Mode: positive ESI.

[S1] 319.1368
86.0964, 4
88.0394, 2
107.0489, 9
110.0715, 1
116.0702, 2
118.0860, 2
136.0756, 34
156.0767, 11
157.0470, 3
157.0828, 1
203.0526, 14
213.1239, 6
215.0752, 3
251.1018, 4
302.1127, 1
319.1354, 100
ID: Low-mass fragments fit 156.0767 C6H10N3O2+, 136.0756 C8H10NO+, 118.0860 C5H12NO2+, 116.0702 C5H10NO2+, 86.0964 C5H12N+. Possible markers: 136.0756 (tyrosine immonium). Retention 34 s.

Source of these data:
Organism: Cucumis melo
Acquired on: Q Exactive
Study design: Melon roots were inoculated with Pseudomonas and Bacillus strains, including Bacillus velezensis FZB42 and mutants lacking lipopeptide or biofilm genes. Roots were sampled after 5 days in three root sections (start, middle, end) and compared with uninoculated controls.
Time: 5 days
Material: root, middle section
Project: bacterized roots
Repository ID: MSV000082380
